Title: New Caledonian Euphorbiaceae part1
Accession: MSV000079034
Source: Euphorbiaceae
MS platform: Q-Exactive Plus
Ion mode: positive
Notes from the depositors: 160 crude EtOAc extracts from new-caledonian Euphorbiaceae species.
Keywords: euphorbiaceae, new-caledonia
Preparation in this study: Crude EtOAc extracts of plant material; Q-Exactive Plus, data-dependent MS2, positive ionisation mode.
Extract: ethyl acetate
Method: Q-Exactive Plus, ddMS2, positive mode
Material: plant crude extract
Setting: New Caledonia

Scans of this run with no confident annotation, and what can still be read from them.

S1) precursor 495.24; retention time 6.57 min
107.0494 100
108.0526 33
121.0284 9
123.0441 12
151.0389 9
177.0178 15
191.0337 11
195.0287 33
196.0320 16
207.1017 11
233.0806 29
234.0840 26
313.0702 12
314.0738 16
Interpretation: By mass alone: 123.0441 C7H7O2+, 107.0494 C7H7O+.

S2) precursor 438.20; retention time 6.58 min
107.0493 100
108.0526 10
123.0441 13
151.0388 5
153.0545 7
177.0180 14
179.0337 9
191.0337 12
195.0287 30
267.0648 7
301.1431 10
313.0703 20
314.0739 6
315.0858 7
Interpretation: Tentative composition C26H29O6+. What was isolated is the M+1 isotope of that ion.

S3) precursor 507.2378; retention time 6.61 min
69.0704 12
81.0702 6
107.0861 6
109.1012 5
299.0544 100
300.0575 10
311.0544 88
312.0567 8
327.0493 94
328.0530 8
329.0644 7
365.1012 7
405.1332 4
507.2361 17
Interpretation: By mass alone: 109.1012 C8H13+, 107.0861 C8H11+, 81.0702 C6H9+, 69.0704 C5H9+.

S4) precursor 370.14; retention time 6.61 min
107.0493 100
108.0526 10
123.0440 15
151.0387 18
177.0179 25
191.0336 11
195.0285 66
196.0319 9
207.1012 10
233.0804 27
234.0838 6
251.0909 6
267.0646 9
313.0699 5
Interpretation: By mass alone: 151.0387 C8H7O3+, 123.0440 C7H7O2+, 107.0493 C7H7O+.

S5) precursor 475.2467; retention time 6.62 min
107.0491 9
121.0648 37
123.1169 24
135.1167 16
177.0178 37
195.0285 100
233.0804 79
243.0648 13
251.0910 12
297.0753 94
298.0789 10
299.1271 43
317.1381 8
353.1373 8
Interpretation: By mass alone: 135.1167 C10H15+, 123.1169 C9H15+, 121.0648 C8H9O+, 107.0491 C7H7O+.

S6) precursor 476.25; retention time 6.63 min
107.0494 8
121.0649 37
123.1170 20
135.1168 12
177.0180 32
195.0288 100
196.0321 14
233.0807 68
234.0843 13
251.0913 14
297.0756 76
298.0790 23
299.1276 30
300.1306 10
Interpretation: Tentative composition C30H35O5+. What was isolated is the M+1 isotope of that ion.

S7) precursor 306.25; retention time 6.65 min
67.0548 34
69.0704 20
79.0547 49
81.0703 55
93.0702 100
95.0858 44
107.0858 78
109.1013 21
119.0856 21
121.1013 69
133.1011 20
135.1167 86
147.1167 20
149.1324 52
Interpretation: By mass alone: 109.1013 C8H13+, 95.0858 C7H11+, 93.0702 C7H9+, 81.0703 C6H9+, 79.0547 C6H7+, 69.0704 C5H9+, 67.0548 C5H7+.

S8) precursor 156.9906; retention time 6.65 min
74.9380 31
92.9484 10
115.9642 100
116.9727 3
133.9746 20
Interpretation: Reads as inorganic or metal-containing ion.

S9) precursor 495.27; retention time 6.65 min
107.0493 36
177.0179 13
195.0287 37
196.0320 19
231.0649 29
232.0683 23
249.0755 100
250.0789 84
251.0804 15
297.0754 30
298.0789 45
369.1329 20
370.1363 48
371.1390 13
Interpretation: By mass alone: 107.0493 C7H7O+.

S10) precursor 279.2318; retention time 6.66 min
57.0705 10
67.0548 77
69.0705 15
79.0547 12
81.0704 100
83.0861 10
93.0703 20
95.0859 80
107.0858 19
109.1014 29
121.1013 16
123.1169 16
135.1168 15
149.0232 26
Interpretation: By mass alone: 135.1168 C10H15+, 123.1169 C9H15+, 109.1014 C8H13+, 107.0858 C8H11+, 95.0859 C7H11+, 93.0703 C7H9+, 83.0861 C6H11+, 81.0704 C6H9+, 79.0547 C6H7+, 69.0705 C5H9+, 67.0548 C5H7+.

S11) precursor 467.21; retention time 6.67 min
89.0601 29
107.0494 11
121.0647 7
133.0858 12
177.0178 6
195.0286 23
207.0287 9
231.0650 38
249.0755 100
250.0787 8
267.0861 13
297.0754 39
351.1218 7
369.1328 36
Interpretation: By mass alone: 133.0858 C6H13O3+, 121.0647 C8H9O+, 107.0494 C7H7O+, 89.0601 C4H9O2+. Possible markers: 89.0601 (polyethylene glycol unit).

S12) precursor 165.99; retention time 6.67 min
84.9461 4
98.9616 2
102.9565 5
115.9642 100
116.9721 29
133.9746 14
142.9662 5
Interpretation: Reads as inorganic or metal-containing ion.

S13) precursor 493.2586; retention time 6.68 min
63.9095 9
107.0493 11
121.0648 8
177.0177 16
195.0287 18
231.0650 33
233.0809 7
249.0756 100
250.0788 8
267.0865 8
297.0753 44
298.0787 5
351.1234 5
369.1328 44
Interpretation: By mass alone: 121.0648 C8H9O+, 107.0493 C7H7O+.

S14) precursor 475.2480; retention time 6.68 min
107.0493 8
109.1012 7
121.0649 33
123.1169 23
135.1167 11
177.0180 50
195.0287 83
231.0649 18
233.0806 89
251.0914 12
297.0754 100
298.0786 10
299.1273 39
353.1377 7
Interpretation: By mass alone: 135.1167 C10H15+, 123.1169 C9H15+, 121.0649 C8H9O+, 109.1012 C8H13+, 107.0493 C7H7O+.

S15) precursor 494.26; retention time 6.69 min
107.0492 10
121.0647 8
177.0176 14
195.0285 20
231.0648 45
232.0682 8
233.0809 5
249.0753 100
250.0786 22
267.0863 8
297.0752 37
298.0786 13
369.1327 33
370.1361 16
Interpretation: Tentative composition C30H37O6+. What was isolated is the M+1 isotope of that ion.
